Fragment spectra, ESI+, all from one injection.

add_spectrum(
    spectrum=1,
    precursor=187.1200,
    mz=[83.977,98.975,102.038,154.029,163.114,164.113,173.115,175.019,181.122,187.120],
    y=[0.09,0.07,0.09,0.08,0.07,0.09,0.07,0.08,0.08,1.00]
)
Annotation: Best ion formula, uncertain: C10H16N2Na+. This ion alone may not settle the call. Eluted at 4.4 min.

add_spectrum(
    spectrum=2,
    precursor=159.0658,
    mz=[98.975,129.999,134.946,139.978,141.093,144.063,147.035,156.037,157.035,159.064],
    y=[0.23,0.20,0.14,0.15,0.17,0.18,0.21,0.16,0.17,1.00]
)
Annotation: Best ion formula, uncertain: C7H11O4+. This scan alone may not settle the call. Much of the strong signal is not assigned to this ion. Eluted at 3.0 min.

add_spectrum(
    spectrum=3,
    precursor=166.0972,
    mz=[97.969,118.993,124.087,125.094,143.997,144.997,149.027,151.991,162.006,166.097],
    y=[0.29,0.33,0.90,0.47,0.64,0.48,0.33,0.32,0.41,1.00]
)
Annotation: Best ion formula, uncertain: C8H12N3O+. This scan alone may not settle the call. Much of the strong signal is not assigned to this ion. Eluted at 5.0 min.

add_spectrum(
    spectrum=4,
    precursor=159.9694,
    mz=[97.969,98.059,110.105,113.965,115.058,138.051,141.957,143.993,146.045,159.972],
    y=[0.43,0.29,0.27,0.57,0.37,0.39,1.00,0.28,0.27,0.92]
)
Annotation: Likely inorganic or metal-containing ion. This scan alone may not settle the call. Eluted at 0.9 min.

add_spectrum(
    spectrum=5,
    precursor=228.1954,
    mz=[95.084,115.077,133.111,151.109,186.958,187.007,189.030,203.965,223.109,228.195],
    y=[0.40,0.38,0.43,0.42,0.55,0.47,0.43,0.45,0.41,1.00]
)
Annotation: Best ion formula, uncertain: C13H26NO2+. This scan alone may not settle the call. Much of the strong signal is not assigned to this ion. Eluted at 4.6 min.

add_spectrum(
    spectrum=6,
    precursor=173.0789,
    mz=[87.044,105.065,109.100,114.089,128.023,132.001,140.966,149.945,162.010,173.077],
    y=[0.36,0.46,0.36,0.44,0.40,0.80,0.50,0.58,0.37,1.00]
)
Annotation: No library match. No confident formula. Low-mass fragments fit 105.065 C3H9N2O2+, 87.044 C4H7O2+. Eluted at 2.1 min.

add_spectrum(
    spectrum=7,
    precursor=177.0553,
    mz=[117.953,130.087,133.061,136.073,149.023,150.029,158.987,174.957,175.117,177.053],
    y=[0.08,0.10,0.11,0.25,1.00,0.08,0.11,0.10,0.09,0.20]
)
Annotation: Best ion formula, uncertain: C10H9O3+. Eluted at 4.8 min.
Annotated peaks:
149.023 C8H5O3+ (C2H4 lost)
177.053 precursor
Possible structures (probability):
Monoethyl phthalate, CCOC(=O)c1ccccc1C(=O)O as [M+H-H2O]+: 30%
1a-methyl-7aH-oxireno[2,3-b]chromen-7-one, CC12Oc3ccccc3C(=O)C1O2 as [M+H]+: 3%
none of these: 67%

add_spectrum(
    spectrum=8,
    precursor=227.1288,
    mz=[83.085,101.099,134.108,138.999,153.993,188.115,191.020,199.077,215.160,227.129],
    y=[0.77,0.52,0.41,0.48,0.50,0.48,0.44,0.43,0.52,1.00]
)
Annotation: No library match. No confident formula. Low-mass fragments fit 83.085 C6H11+. Eluted at 5.3 min.

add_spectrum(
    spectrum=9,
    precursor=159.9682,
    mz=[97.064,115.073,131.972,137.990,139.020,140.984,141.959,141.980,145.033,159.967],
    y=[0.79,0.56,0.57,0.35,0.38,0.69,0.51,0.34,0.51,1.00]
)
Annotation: Likely inorganic or metal-containing ion. This scan alone may not settle the call. Eluted at 2.4 min.

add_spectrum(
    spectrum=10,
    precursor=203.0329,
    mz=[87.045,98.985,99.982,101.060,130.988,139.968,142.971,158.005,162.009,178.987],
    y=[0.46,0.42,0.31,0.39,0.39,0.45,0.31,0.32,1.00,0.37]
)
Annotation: Best ion formula, uncertain: C4H12O7P+. Much of the strong signal is not assigned to this ion. Eluted at 1.1 min.

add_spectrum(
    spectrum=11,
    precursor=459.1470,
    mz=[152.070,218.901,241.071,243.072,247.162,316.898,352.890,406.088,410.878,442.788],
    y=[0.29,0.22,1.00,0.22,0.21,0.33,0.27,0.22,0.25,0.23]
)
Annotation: Best ion formula, uncertain: C18H28NaO12+. This ion alone may not settle the call. Much of the strong signal is not assigned to this ion. Eluted at 3.0 min.

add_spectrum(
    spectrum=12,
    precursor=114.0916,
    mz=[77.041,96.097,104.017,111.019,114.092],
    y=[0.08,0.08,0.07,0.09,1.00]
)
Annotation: The ion is C6H12NO+. Eluted at 3.2 min.

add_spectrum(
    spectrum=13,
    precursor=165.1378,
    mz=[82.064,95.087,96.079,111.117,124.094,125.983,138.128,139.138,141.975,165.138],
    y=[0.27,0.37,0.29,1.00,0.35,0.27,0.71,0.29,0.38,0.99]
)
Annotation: Best ion formula, uncertain: C10H17N2+. This spectrum alone may not be enough to confirm it. Eluted at 4.4 min.

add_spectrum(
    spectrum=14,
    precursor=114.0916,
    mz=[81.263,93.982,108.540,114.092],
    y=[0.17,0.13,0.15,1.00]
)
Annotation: The ion is C6H12NO+. This scan alone may not settle the call. Eluted at 3.6 min.

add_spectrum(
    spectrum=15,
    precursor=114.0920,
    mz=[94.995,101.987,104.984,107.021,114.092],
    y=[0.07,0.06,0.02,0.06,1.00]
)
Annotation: Best ion formula, uncertain: C6H12NO+. Eluted at 2.1 min.

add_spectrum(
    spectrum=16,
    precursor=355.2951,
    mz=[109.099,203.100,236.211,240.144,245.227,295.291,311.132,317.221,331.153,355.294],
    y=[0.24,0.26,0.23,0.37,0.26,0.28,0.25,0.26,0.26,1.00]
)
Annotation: Best ion formula, uncertain: C20H39N2O3+. This scan alone may not settle the call. Much of the strong signal is not assigned to this ion. Eluted at 5.0 min.

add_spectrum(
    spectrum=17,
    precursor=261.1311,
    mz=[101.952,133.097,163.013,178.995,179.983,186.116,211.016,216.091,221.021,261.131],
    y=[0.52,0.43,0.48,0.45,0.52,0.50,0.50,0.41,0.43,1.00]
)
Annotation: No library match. No confident formula. Low-mass fragments fit 133.097 C5H13N2O2+. Eluted at 4.7 min.

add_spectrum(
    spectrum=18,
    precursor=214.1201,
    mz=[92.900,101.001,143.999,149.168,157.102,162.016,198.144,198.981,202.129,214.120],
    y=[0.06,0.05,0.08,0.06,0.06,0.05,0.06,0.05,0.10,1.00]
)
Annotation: The ion is C12H17NNaO+. This ion alone may not settle the call. Eluted at 4.4 min.

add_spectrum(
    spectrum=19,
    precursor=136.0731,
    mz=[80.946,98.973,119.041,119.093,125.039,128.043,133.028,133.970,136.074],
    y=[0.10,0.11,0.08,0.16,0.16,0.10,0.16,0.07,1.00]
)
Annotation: Best ion formula, uncertain: C6H11NNaO+. This scan alone may not settle the call. Eluted at 4.5 min.

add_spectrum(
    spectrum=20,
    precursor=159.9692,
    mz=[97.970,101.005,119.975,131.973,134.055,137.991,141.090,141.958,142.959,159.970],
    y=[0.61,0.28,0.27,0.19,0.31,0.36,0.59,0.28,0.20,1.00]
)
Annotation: Best ion formula, uncertain: C4H2NO4S+. This scan alone may not settle the call. Eluted at 1.7 min.

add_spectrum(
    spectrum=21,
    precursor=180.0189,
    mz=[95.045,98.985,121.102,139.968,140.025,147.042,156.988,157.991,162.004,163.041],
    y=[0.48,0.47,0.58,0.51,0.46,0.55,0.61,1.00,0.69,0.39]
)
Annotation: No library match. No confident formula. Eluted at 2.3 min.

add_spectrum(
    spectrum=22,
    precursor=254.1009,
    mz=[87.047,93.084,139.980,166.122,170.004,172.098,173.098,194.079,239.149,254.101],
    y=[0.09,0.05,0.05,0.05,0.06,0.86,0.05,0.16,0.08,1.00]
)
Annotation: Best ion formula, uncertain: C10H17NNaO5+. Eluted at 2.6 min.
Annotated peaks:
172.098 C8H14NO3+ (C2H3NaO2 lost)
194.079 C8H13NNaO3+ (C2H4O2 lost)
254.101 precursor
Possible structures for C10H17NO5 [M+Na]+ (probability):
2-[acetyl(2-acetyloxyethyl)amino]ethyl acetate, CC(=O)OCCN(CCOC(C)=O)C(C)=O: 38%
none of these: 62%

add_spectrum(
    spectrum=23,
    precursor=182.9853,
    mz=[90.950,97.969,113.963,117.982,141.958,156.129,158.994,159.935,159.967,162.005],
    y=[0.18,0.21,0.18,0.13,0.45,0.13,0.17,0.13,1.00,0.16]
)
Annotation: Likely inorganic or metal-containing ion. This scan alone may not settle the call. Eluted at 0.9 min.

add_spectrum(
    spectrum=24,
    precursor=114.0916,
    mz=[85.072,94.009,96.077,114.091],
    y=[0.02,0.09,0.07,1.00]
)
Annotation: The ion is C6H12NO+. Eluted at 1.5 min.

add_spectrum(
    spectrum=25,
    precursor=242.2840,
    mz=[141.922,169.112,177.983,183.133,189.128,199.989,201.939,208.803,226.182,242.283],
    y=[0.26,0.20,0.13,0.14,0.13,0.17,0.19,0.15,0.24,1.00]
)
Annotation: The ion is C16H36N+. This scan alone may not settle the call. Much of the strong signal is not assigned to this ion. Eluted at 4.3 min.

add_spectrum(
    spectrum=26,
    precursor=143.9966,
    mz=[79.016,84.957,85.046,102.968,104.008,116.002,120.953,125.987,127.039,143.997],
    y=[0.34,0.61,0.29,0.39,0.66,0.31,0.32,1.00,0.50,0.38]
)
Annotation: Likely inorganic or metal-containing ion. This scan alone may not settle the call. Eluted at 2.2 min.

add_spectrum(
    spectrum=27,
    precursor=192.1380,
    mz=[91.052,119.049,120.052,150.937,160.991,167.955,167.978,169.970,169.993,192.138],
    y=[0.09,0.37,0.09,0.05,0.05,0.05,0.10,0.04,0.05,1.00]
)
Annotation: The ion is C12H18NO+. Eluted at 4.3 min.

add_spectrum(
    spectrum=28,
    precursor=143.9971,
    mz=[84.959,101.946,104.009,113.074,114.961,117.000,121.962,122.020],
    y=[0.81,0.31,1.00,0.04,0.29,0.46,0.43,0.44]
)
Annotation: Likely inorganic or metal-containing ion. This scan alone may not settle the call. Eluted at 5.0 min.

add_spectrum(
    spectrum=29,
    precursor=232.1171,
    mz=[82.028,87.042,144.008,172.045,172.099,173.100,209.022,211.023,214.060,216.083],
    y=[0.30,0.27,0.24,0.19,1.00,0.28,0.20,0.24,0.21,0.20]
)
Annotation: Best ion formula, uncertain: C10H18NO5+. This scan alone may not settle the call. Much of the strong signal is not assigned to this ion. Eluted at 3.6 min.

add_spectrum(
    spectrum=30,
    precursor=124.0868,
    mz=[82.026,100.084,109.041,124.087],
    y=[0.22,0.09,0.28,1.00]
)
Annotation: Best ion formula, uncertain: C6H10N3+. This scan alone may not settle the call. Eluted at 4.4 min.

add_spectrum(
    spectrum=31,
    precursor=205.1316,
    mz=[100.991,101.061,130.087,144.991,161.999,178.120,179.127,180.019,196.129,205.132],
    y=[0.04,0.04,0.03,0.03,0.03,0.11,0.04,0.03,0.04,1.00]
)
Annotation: The ion is C10H18N2NaO+. This ion alone may not settle the call. Eluted at 3.4 min.

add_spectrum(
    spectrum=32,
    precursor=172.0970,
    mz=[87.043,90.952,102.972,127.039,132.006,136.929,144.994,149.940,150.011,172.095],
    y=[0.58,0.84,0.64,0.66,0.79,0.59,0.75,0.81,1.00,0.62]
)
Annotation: Best ion formula, uncertain: C8H14NO3+. This scan alone may not settle the call. Much of the strong signal is not assigned to this ion. Eluted at 2.2 min.

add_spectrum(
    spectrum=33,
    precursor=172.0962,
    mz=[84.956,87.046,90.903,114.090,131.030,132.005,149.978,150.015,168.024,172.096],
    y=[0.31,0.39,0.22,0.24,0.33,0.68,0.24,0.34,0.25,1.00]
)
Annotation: Best ion formula, uncertain: C8H14NO3+. May be an in-source fragment. Much of the strong signal is not assigned to this ion. Eluted at 3.1 min.

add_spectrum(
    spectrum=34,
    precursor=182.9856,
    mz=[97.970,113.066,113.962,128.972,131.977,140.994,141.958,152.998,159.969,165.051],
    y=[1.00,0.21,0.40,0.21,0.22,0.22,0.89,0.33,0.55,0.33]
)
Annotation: Likely inorganic or metal-containing ion. This scan alone may not settle the call. Eluted at 2.1 min.

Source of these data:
Source: Pan troglodytes
Instrument: maXis
Preparation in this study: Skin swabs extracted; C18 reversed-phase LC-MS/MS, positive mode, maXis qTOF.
Study design: Skin swabs from Hadza people and from chimpanzees, plus environmental items such as repellents, were profiled by untargeted LC-MS/MS. The design compares skin of different body sites and species against control blanks.
Method: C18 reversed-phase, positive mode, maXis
Material: skin swab
Title: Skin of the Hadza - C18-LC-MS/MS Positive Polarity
